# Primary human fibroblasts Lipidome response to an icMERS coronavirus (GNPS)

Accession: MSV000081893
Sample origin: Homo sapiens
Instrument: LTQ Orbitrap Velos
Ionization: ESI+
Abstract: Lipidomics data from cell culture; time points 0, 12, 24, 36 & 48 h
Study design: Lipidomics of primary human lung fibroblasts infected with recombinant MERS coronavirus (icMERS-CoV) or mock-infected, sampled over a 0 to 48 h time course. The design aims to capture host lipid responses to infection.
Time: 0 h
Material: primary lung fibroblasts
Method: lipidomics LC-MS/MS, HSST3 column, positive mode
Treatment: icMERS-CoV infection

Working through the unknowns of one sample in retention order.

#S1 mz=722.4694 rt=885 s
103.0392  100 <C4H7O3+>, 121.0650  9 <C8H9O+>, 133.0861  8 <C6H13O3+>, 147.0654  11 <C6H11O4+>, 147.0806  7 <C10H11O+>, 165.0912  11 <C10H13O2+>, 209.1173  3, 233.1903  23 <C16H25O+>, 235.1178  6 <C10H19O6+>, 277.2167  34 <C18H29O2+>
Which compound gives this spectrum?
Tentatively CCCCCCCCc1ccc(OCCOCCOCCOCCOCCOCCOCCOCCOCCOCCOCC(=O)O)cc1 or a related isomer (C36H64O13, [M+NH4]+). Estimated probability 0.51.
Structure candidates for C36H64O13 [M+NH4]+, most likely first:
- CC(C)(C)CC(C)(C)c1ccc(OCCOCCOCCOCCOCCOCCOCCOCCOCCOCCOCC(=O)O)cc1: 0.30
- CCCCCCCCc1ccc(OCCOCCOCCOCCOCCOCCOCCOCCOCCOCCOCC(=O)O)cc1: 0.14
- other: 0.56

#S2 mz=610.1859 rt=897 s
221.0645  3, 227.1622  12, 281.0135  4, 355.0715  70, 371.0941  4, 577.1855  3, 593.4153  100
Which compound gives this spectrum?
Reads as siloxane background ion. This scan alone may not settle the call. Estimated probability 0.93.

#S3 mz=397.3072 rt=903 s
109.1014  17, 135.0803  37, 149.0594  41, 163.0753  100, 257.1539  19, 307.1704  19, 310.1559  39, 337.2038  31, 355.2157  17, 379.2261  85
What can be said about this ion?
Low-mass fragments fit 109.1014 C8H13+.

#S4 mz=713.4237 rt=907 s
123.1169  16 <C9H15+>, 159.0652  5 <C7H11O4+>, 166.1590  6 <C11H20N+>, 216.1229  100 <C10H18NO4+>, 242.1386  5 <C12H20NO4+>, 285.1811  6 <C14H25N2O4+>, 298.2013  43 <C16H28NO4+>, 499.3013  27 <C25H43N2O8+>, 713.4218  34 <C36H61N2O12+ (precursor)>
Best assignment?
Best ion formula, uncertain: C36H61N2O12+. Estimated probability 0.67.

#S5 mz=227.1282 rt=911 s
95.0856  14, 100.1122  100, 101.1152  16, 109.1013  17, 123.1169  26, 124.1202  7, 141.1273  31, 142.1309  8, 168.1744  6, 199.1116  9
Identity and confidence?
Best ion formula, uncertain: C12H19O4+. The call may need more than this one scan.

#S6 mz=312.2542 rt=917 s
97.1013  20 <C7H13+>, 109.1014  20 <C8H13+>, 121.0649  27 <C8H9O+>, 123.1172  17 <C9H15+>, 165.0908  19 <C10H13O2+>, 183.1015  100 <C10H15O3+>, 263.2365  18, 270.2790  90, 281.2473  27, 299.2583  47
Annotation?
Best ion formula, uncertain: C18H34NO3+. This scan alone may not settle the call. Estimated probability 0.72.
Structure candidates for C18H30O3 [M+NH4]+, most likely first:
- OPC-8, CCC=CCC1C(=O)CCC1CCCCCCCC(=O)O: 0.11
- other: 0.89

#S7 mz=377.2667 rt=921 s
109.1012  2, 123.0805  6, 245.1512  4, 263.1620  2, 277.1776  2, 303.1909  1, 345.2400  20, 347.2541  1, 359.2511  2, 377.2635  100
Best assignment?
Neutral losses: CH4O to 345.2400. Low-mass fragments fit 109.1012 C8H13+. Formula candidates: C18H37N2O6+ 0.09.

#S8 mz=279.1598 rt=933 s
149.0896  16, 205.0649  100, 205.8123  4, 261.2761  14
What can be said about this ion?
Composition C16H23O4+; not identified further. This scan alone may not settle the call. Some main peaks are unassigned, so the spectrum may be mixed.

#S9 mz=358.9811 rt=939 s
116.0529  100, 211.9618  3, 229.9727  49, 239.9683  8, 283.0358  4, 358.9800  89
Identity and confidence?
Probably not a sample metabolite as such: aluminium adduct ion, AlC15H8O7S+. Estimated probability 0.62.

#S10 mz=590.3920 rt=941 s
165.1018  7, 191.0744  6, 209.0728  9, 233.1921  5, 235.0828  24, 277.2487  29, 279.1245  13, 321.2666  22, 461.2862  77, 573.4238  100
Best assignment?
Composition C30H56NO10+; not identified further. This scan alone may not settle the call.

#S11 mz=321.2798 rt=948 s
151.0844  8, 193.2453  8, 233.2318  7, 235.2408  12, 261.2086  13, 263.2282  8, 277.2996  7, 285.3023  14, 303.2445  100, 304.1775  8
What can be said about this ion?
Composition C21H37O2+; not identified further. This scan alone may not settle the call. Some main peaks are unassigned, so the spectrum may be mixed.

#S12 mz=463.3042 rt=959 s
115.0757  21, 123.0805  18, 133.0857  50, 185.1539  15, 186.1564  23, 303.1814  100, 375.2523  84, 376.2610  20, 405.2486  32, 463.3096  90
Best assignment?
Low-mass fragments fit 115.0757 C6H11O2+.

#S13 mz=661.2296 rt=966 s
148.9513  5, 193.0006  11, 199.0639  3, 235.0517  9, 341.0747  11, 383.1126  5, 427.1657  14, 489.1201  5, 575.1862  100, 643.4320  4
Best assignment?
Best ion formula, uncertain: C36H37O12+. This scan alone may not settle the call.

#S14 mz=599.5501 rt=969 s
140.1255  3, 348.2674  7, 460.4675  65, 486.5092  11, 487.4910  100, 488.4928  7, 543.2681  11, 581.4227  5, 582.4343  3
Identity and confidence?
Composition C35H67N8+; not identified further. This scan alone may not settle the call. Some main peaks are unassigned, so the spectrum may be mixed.

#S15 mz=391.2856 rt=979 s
109.1014  11 <C8H13+>, 117.0699  23 <C9H9+>, 123.0803  12 <C8H11O+>, 123.1170  19 <C9H15+>, 133.0861  12, 149.0235  100 <C8H5O3+>, 289.1788  26 <C18H25O3+>, 306.1819  19 <C18H26O4+•>, 307.1858  26, 321.1850  39
What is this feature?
Best ion formula, uncertain: C24H39O4+. Estimated probability 0.86.
Structure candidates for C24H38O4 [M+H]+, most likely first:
- Dioctyl Phthalate, CCCCCCCCOC(=O)c1ccccc1C(=O)OCCCCCCCC: 0.05
- CCCCCCCCCCOC(=O)c1ccccc1C(=O)OC(CC)C(C)C: 0.04
- CCCCCCCCCCOC(=O)c1ccccc1C(=O)OC(C)CC(C)C: 0.04
- CCCCCCC(C)OC(=O)c1ccccc1C(=O)OC(C)CCCCCC: 0.04
- other: 0.83

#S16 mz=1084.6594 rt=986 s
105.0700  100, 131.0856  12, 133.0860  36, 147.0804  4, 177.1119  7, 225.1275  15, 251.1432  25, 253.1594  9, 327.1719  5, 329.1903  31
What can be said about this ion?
Low-mass fragments fit 131.0856 C10H11+, 105.0700 C8H9+.

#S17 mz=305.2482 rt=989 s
123.0289  4, 127.1315  4, 151.1268  3, 165.1349  5, 183.1016  21, 219.1474  5, 259.2641  6, 263.2978  7, 269.2722  7, 287.2364  100 <C20H31O+>
Annotation?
C20H33O2+; most likely C20H32O2 as [M+H]+. No structure assigned. Estimated probability 0.76.
Structure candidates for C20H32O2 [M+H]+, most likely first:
- mestanolone, CC12CCC(=O)CC1CCC1C2CCC2(C)C1CCC2(C)O: 0.10
- other: 0.90

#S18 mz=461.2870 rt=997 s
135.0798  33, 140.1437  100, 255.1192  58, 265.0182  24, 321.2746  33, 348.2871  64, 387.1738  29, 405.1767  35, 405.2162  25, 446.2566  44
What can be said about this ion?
Low-mass fragments fit 140.1437 C9H18N+.

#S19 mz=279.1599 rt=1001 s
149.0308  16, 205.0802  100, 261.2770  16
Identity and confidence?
Best ion formula, uncertain: C16H23O4+. Some main peaks are unassigned, so the spectrum may be mixed.

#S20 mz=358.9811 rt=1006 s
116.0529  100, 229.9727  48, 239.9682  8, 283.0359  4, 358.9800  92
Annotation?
Probably not a sample metabolite as such: aluminium adduct ion, AlC15H8O7S+. Estimated probability 0.62.

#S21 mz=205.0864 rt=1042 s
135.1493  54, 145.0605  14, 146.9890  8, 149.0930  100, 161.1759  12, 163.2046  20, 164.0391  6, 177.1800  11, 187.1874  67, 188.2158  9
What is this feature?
Composition C12H13O3+; not identified further. This scan alone may not settle the call. Some main peaks are unassigned, so the spectrum may be mixed.

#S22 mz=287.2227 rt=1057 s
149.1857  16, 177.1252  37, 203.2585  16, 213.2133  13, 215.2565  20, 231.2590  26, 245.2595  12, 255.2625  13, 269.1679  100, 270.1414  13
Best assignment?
Best ion formula, uncertain: C16H31O4+. Some main peaks are unassigned, so the spectrum may be mixed.

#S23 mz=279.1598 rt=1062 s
95.0856  13 <C7H11+>, 109.1011  15 <C8H13+>, 121.1014  11 <C9H13+>, 123.1168  13 <C9H15+>, 135.1166  6 <C10H15+>, 137.0963  6 <C9H13O+>, 141.1275  10 <C9H17O+>, 149.0233  100 <C8H5O3+>, 149.1324  6 <C11H17+>, 261.2216  15
What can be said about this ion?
C16H23O4+; most likely C16H22O4 as [M+H]+. No structure assigned. Likely class: Benzene and substituted derivatives. Estimated probability 0.96.
Structure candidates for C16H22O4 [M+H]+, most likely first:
- Dibutyl phthalate, CCCCOC(=O)c1ccccc1C(=O)OCCCC: 0.20
- Diisobutyl phthalate, CC(C)COC(=O)c1ccccc1C(=O)OCC(C)C: 0.11
- MEHP, CCCCC(CC)COC(=O)c1ccccc1C(=O)O: 0.06
- Octyl hydrogen phthalate, CCCCCCCCOC(=O)c1ccccc1C(=O)O: 0.04
- other: 0.59

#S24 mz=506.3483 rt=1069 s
131.1065  7 <C7H15O2+>, 133.0860  8, 135.0804  39 <C9H11O+>, 173.9505  8, 209.1169  9 <C12H17O3+>, 227.2016  5 <C14H27O2+>, 255.2315  28 <C16H31O2+>, 265.1798  100 <C16H25O3+>, 365.2685  28 <C22H37O4+>, 488.9491  15
What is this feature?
Tentatively CCCCOCC(O)COc1ccc(C(C)(C)c2ccc(OCC(O)COCCCC)cc2)cc1 or a related isomer (C29H44O6, [M+NH4]+). Estimated probability 0.51.
Structure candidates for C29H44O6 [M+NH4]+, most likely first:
- CCCCOCC(O)COc1ccc(C(C)(C)c2ccc(OCC(O)COCCCC)cc2)cc1: 0.31
- CC(C)COCC(O)COc1ccc(C(C)(C)c2ccc(OCC(O)COCC(C)C)cc2)cc1 (in silico): 0.04
- other: 0.65

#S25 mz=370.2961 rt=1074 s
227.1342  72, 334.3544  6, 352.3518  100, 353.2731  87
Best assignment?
Best ion formula, uncertain: C21H40NO4+. This scan alone may not settle the call. Some main peaks are unassigned, so the spectrum may be mixed.

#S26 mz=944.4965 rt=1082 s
133.0645  9 <C9H9O+>, 135.0805  100 <C9H11O+>, 173.0965  23 <C12H13O+>, 191.1064  32 <C12H15O2+>, 209.1170  51 <C12H17O3+>, 246.2095  7, 325.1805  27 <C21H25O3+>, 493.2589  11 <C30H37O6+>, 576.2576  8, 655.4042  7
Best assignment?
C57H70NO11+; most likely C57H66O11 as [M+NH4]+. No structure assigned. Estimated probability 0.82.
Structure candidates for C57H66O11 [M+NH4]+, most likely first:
- CC(C)(c1ccc(OCC(O)CO)cc1)c1ccc(OCC(O)COc2ccc(C(C)(C)c3ccc(OCC(O)COc4ccc(C(C)(C)c5ccc(OCC6CO6)cc5)cc4)cc3)cc2)cc1 (in silico): 0.16
- other: 0.84

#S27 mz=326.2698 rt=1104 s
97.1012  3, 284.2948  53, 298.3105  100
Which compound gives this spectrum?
Best ion formula, uncertain: C19H36NO3+. This scan alone may not settle the call. Some main peaks are unassigned, so the spectrum may be mixed.

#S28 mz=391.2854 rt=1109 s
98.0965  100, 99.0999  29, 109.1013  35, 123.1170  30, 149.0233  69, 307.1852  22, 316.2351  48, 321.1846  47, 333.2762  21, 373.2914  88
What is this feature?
Best ion formula, uncertain: C24H39O4+. This scan alone may not settle the call.

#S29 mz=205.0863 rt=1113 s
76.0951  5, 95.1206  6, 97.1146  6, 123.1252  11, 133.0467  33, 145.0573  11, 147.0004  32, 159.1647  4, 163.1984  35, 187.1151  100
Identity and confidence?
Composition C12H13O3+; not identified further. This scan alone may not settle the call. Some main peaks are unassigned, so the spectrum may be mixed.

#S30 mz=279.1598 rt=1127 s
95.0856  8 <C7H11+>, 109.1014  12 <C8H13+>, 121.1013  5 <C9H13+>, 123.1170  7 <C9H15+>, 137.0963  4 <C9H13O+>, 137.1322  5 <C10H17+>, 149.0233  100 <C8H5O3+>, 149.1329  4 <C11H17+>, 177.1640  4 <C13H21+>, 261.2216  12
What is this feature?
C16H23O4+; most likely C16H22O4 as [M+H]+. No structure assigned. Estimated probability 0.97.
Structure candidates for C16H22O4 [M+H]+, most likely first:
- Dibutyl phthalate, CCCCOC(=O)c1ccccc1C(=O)OCCCC: 0.20
- Diisobutyl phthalate, CC(C)COC(=O)c1ccccc1C(=O)OCC(C)C: 0.11
- MEHP, CCCCC(CC)COC(=O)c1ccccc1C(=O)O: 0.06
- Octyl hydrogen phthalate, CCCCCCCCOC(=O)c1ccccc1C(=O)O: 0.04
- other: 0.59

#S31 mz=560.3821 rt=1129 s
103.0391  100 <C4H7O3+>, 121.0648  22 <C8H9O+>, 133.0859  8 <C6H13O3+>, 147.0651  5 <C6H11O4+>, 147.0804  8 <C10H11O+>, 165.0910  14 <C10H13O2+>, 247.2055  18 <C17H27O+>, 261.2210  5 <C18H29O+>, 291.2319  11 <C19H31O2+>, 305.2471  4
What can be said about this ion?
Tentatively CCCCCCCCCc1ccc(OCCOCCOCCOCCOCCOCCOCC(=O)O)cc1 or a related isomer (C29H50O9, [M+NH4]+). Estimated probability 0.50.
Structure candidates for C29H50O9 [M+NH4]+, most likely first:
- CCCCCCCCCc1ccc(OCCOCCOCCOCCOCCOCCOCC(=O)O)cc1: 0.13
- CCC(C)CCC(CC)c1ccc(OCCOCCOCCOCCOCCOCCOCC(=O)O)cc1: 0.06
- other: 0.81

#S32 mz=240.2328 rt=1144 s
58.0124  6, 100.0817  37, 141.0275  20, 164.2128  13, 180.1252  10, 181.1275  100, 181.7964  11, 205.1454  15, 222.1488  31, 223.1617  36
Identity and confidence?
Best ion formula, uncertain: C15H30NO+. Some main peaks are unassigned, so the spectrum may be mixed.

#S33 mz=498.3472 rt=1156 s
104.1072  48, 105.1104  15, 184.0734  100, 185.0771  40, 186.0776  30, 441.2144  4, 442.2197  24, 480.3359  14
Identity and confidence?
Composition C24H51NO7P+; not identified further. Likely class: Glycerophospholipids. What was isolated is the M+2 isotope of that ion. Estimated probability 0.94.

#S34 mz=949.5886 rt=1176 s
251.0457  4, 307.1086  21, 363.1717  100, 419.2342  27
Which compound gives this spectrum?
Best ion formula, uncertain: C56H87O8P2+. Estimated probability 0.76.
Structure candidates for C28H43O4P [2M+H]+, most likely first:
- bis(2,4-ditert-butylphenyl) hydrogen phosphate, CC(C)(C)c1ccc(OP(=O)(O)Oc2ccc(C(C)(C)C)cc2C(C)(C)C)c(C(C)(C)C)c1: 0.30
- bis(2,6-ditert-butylphenyl) hydrogen phosphate, CC(C)(C)c1cccc(C(C)(C)C)c1OP(=O)(O)Oc1c(C(C)(C)C)cccc1C(C)(C)C: 0.06
- bis(2,3-ditert-butylphenyl) hydrogen phosphate, CC(C)(C)c1cccc(OP(=O)(O)Oc2cccc(C(C)(C)C)c2C(C)(C)C)c1C(C)(C)C: 0.03
- other: 0.61
